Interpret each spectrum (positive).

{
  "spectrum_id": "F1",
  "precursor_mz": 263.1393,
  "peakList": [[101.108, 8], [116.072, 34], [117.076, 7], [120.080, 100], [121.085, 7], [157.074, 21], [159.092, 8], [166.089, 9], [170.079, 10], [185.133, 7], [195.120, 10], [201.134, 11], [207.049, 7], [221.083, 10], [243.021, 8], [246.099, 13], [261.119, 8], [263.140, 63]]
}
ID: Ion C14H19N2O3+, likely [M+H]+ of C14H18N2O3; structure open. Confidence 0.78. tR 2.3 min.
Peaks:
101.108 = C5H13N2+
120.080 = C8H10N+
159.092 = C10H11N2+
263.140 = precursor

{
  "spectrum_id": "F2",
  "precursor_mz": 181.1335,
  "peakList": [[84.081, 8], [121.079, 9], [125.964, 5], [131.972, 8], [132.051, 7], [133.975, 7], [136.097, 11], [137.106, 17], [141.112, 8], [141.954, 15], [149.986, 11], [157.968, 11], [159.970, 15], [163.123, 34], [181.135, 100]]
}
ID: Mass differences fit H2O to 163.123. Low-mass fragments fit 163.123 C10H15N2+. tR 2.3 min.

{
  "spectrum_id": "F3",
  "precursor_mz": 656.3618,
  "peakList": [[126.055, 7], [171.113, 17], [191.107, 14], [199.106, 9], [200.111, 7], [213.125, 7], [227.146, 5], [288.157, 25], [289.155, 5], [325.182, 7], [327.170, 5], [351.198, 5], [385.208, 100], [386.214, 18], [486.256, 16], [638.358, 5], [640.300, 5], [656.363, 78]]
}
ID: Low-mass fragments fit 171.113 C8H15N2O2+, 126.055 C6H8NO2+. tR 2.3 min.

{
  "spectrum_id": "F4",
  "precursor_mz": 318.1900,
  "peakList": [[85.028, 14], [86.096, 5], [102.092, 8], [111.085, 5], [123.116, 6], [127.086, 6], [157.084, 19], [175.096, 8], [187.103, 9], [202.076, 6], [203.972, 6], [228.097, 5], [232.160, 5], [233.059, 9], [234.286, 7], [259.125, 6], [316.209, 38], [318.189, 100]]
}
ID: Ion formula probably C15H28NO6+. This scan alone may not settle the call. tR 2.4 min.

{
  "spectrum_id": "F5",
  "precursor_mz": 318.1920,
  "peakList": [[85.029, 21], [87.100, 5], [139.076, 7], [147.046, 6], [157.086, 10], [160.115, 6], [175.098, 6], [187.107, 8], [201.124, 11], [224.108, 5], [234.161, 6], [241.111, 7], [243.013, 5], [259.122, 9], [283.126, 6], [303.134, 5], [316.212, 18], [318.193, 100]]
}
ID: Low-mass fragments fit 157.086 C8H13O3+, 85.029 C4H5O2+. tR 2.4 min.

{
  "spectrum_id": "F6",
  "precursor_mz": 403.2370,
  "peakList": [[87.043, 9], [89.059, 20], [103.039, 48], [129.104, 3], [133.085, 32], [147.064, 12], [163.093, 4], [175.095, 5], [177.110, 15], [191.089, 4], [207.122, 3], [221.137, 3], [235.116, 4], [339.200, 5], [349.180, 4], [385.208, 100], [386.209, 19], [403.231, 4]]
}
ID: Reads as magnesium adduct ion (MgC14H36N4O6Na+). Confidence 0.73. tR 2.5 min.

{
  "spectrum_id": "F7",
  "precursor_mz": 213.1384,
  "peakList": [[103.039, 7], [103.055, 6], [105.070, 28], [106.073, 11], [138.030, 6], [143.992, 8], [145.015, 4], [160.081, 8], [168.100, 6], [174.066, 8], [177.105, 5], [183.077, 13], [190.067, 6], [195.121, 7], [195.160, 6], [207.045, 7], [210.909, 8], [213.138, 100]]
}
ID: Ion formula probably C14H17N2+. tR 2.5 min.

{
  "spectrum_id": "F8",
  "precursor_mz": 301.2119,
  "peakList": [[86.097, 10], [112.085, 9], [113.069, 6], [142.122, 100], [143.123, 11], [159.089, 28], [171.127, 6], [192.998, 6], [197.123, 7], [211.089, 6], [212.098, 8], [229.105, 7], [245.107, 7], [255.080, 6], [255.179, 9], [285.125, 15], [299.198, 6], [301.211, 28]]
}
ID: Ion formula probably C15H29N2O4+. Likely class: Carboxylic acids and derivatives. Confidence 0.59. tR 2.5 min.
Peaks:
86.097 = C5H12N+
142.122 = C8H16NO+
301.211 = precursor

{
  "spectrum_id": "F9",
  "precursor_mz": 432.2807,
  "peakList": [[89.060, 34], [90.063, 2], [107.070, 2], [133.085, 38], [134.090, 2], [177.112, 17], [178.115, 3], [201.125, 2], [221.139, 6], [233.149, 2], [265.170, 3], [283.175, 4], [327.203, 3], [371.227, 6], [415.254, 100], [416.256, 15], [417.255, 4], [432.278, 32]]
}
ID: [M+NH4]+ of C18H38O10, probably Nonaethylene glycol, OCCOCCOCCOCCOCCOCCOCCOCCOCCO. Confidence 0.87. tR 2.6 min.
Possible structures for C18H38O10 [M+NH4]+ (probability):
87% Nonaethylene glycol, OCCOCCOCCOCCOCCOCCOCCOCCOCCO
13% none of these
Peaks:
89.060 = C4H9O2+ from *CCOCCO
133.085 = C6H13O3+ from *CCOCCOCCO
177.112 = C8H17O4+ from *CCOCCOCCOCCO
221.139 = C10H21O5+ from *CCOCCOCCOCCOCCO
371.227 = C16H35O9+ from *OCCOCCOCCOCCOCCOCCOCCOCCO
415.254 = C18H39O10+ loss of NH3
432.278 = precursor

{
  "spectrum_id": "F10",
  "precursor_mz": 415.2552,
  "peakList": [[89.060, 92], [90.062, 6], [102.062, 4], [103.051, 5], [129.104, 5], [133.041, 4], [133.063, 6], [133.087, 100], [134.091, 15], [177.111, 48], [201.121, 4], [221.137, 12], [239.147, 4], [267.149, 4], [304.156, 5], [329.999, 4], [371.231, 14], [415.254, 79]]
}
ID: [M+H]+ of C18H38O10, probably Nonaethylene glycol, OCCOCCOCCOCCOCCOCCOCCOCCOCCO. Likely class: Organooxygen compounds. This scan alone may not settle the call. Confidence 0.87. tR 2.6 min.
Possible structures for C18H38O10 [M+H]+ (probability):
87% Nonaethylene glycol, OCCOCCOCCOCCOCCOCCOCCOCCOCCO
13% none of these
Peaks:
89.060 = C4H9O2+ from *CCOCCO
133.087 = C6H13O3+ from *CCOCCOCCO
177.111 = C8H17O4+ from *CCOCCOCCOCCO
415.254 = precursor

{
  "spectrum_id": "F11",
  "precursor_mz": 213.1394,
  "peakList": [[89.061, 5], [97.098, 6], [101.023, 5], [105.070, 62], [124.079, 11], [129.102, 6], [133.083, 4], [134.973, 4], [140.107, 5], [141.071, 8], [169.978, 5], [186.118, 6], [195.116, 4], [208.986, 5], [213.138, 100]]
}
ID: Ion C14H17N2+, likely [M+H]+ of C14H16N2; structure open. This scan alone may not settle the call. Confidence 0.71. tR 2.6 min.
Possible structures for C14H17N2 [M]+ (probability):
10% 4-methyl-1-[(2-methylphenyl)methyl]pyridin-1-ium-2-amine, Cc1cc[n+](Cc2ccccc2C)c(N)c1
9% 4-methyl-1-[(3-methylphenyl)methyl]pyridin-1-ium-2-amine, Cc1cccc(C[n+]2ccc(C)cc2N)c1
8% 3-methyl-1-[(3-methylphenyl)methyl]pyridin-1-ium-2-amine, Cc1cccc(C[n+]2cccc(C)c2N)c1
7% 3-methyl-1-[(2-methylphenyl)methyl]pyridin-1-ium-2-amine, Cc1ccccc1C[n+]1cccc(C)c1N
66% none of these
Peaks:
105.070 = C8H9+
213.138 = precursor

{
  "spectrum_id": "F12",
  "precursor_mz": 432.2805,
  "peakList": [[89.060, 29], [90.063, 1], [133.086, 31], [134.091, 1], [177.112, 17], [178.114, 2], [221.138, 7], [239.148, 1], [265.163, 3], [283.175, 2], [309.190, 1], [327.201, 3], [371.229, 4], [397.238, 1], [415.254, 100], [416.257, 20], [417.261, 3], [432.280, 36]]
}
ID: [M+NH4]+ of C18H38O10, probably Nonaethylene glycol, OCCOCCOCCOCCOCCOCCOCCOCCOCCO. Likely class: Organooxygen compounds. Confidence 0.87. tR 2.6 min.
Possible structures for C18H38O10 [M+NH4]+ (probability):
87% Nonaethylene glycol, OCCOCCOCCOCCOCCOCCOCCOCCOCCO
13% none of these
Peaks:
89.060 = C4H9O2+ from *CCOCCO
133.086 = C6H13O3+ from *CCOCCOCCO
177.112 = C8H17O4+ from *CCOCCOCCOCCO
221.138 = C10H21O5+ from *CCOCCOCCOCCOCCO
415.254 = C18H39O10+ loss of NH3
432.280 = precursor

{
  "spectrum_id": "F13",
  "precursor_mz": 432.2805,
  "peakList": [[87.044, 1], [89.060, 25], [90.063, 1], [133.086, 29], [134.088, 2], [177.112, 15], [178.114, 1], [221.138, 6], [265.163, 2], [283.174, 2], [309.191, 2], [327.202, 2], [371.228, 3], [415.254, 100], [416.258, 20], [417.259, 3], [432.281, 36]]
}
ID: [M+NH4]+ of C18H38O10, probably Nonaethylene glycol, OCCOCCOCCOCCOCCOCCOCCOCCOCCO. Likely class: Organooxygen compounds. Confidence 0.87. tR 2.6 min.
Possible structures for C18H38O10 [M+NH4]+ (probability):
87% Nonaethylene glycol, OCCOCCOCCOCCOCCOCCOCCOCCOCCO
13% none of these
Peaks:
89.060 = C4H9O2+ from *CCOCCO
133.086 = C6H13O3+ from *CCOCCOCCO
177.112 = C8H17O4+ from *CCOCCOCCOCCO
221.138 = C10H21O5+ from *CCOCCOCCOCCOCCO
415.254 = C18H39O10+ loss of NH3
432.281 = precursor

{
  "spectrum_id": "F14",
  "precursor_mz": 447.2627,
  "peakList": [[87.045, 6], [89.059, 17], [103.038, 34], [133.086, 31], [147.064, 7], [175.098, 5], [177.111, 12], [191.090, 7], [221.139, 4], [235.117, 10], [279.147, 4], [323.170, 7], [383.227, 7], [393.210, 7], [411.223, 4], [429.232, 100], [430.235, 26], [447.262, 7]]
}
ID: Low-mass fragments fit 133.086 C6H13O3+, 103.038 C4H7O3+. tR 2.6 min.

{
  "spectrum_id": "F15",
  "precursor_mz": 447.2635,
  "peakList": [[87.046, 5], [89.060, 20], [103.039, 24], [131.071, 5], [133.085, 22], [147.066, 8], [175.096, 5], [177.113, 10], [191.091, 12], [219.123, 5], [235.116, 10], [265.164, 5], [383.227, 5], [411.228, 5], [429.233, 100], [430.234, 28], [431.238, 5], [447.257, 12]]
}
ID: Low-mass fragments fit 147.066 C7H7N4+, 103.039 C4H7O3+, 89.060 C4H9O2+. tR 2.6 min.

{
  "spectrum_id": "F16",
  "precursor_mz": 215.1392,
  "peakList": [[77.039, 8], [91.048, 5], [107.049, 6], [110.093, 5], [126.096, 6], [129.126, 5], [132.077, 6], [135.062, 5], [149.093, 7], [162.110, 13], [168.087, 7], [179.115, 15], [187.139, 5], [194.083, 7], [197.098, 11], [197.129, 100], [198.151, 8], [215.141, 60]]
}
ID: Mass differences fit H2O to 197.129. Low-mass fragments fit 77.039 C6H5+. tR 2.7 min.

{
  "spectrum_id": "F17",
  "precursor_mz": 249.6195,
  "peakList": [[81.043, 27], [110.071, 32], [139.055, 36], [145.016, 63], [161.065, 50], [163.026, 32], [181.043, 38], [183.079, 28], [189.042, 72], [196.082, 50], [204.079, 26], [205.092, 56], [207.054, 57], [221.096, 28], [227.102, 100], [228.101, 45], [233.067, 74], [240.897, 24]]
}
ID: No confident match or formula. tR 2.7 min.

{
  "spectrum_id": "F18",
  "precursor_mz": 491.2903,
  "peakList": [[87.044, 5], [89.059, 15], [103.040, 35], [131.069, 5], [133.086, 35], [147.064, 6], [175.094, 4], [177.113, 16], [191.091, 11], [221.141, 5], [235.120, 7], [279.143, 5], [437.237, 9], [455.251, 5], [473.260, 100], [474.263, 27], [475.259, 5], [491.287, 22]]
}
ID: Low-mass fragments fit 133.086 C6H13O3+, 103.040 C4H7O3+, 89.059 C4H9O2+. tR 2.7 min.

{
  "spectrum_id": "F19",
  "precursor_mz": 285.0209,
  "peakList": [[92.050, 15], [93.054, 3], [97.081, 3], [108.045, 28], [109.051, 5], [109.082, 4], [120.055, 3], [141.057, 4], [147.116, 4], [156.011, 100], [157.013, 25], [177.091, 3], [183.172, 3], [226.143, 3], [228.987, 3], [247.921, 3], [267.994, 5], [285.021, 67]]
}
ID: [M+H]+ of C10H9ClN4O2S, probably Sulfachloropyridazine, Nc1ccc(S(=O)(=O)Nc2ccc(Cl)nn2)cc1. Confidence 0.86. tR 2.7 min.
Possible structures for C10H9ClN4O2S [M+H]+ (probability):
86% Sulfachloropyridazine, Nc1ccc(S(=O)(=O)Nc2ccc(Cl)nn2)cc1
4% Sulfaclozine, Nc1ccc(S(=O)(=O)Nc2cncc(Cl)n2)cc1
10% none of these
Peaks:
92.050 = C6H6N+ from *c1ccc(N)cc1
108.045 = C6H6NO+
109.051 = C4H5N4+
156.011 = C6H6NO2S+ from *S(=O)(=O)c1ccc(N)cc1
267.994 = C10H7ClN3O2S+ loss of NH3
285.021 = precursor

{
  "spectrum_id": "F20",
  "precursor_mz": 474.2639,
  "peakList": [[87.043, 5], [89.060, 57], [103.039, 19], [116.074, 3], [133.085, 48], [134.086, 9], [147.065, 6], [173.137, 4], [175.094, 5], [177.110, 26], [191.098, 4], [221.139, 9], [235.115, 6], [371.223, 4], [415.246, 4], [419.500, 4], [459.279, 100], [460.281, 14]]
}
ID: Low-mass fragments fit 103.039 C4H7O3+, 89.060 C4H9O2+. tR 2.8 min.

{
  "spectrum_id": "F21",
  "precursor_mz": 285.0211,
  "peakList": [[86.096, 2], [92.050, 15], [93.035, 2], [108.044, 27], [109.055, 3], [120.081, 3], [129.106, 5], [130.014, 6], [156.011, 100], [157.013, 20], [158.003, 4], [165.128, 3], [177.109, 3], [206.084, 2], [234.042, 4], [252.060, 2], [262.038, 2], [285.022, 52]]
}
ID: [M+H]+ of C10H9ClN4O2S; a weak lead is Sulfaclozine, Nc1ccc(S(=O)(=O)Nc2cncc(Cl)n2)cc1 or something close to it. This scan alone may not settle the call. Confidence 0.60. tR 2.8 min.
Possible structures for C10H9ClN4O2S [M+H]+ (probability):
30% Sulfachloropyridazine, Nc1ccc(S(=O)(=O)Nc2ccc(Cl)nn2)cc1
30% Sulfaclozine, Nc1ccc(S(=O)(=O)Nc2cncc(Cl)n2)cc1
40% none of these
Peaks:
92.050 = C6H6N+
108.044 = C6H6NO+
156.011 = C6H6NO2S+
285.022 = precursor

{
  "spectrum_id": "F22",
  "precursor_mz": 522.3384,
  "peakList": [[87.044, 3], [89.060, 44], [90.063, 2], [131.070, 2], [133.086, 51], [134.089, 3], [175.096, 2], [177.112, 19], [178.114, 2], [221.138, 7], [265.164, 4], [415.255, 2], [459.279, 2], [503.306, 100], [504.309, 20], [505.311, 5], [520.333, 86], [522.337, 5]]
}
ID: Low-mass fragments fit 133.086 C6H13O3+, 89.060 C4H9O2+. tR 2.8 min.

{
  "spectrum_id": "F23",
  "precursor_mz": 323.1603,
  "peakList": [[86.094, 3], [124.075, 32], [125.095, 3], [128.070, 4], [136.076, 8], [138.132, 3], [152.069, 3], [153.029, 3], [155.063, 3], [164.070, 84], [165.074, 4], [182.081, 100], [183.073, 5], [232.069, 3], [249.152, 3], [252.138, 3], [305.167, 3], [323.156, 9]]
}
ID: Ion formula probably C16H23N2O5+. Confidence 0.51. tR 2.8 min.
Peaks:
124.075 = C7H10NO+
136.076 = C8H10NO+
164.070 = C9H10NO2+
182.081 = C9H12NO3+
323.156 = precursor

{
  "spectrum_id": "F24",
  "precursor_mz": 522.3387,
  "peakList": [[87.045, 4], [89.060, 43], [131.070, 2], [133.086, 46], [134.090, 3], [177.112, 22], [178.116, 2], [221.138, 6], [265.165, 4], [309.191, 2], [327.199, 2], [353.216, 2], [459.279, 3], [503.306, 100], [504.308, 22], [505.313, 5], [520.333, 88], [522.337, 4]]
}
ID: Low-mass fragments fit 133.086 C6H13O3+, 89.060 C4H9O2+. tR 2.8 min.

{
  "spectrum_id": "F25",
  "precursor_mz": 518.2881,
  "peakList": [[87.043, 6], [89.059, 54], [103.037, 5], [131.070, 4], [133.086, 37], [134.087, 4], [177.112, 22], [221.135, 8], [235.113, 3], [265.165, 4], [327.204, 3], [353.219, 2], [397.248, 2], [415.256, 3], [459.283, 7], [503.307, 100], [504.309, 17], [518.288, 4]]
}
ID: Low-mass fragments fit 133.086 C6H13O3+, 89.059 C4H9O2+. tR 2.8 min.

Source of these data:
Organism or sample type: Homo sapiens
MS platform: maXis impact HD
Preparation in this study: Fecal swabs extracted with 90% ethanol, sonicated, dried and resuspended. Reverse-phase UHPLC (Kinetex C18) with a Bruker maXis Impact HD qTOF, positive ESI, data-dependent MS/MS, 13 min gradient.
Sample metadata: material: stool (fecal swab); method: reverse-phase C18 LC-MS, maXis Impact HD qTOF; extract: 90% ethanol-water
Title: American Gut Phase 1 - Metabolomics
Tags: human, stool, fecal, metabolome
Accession: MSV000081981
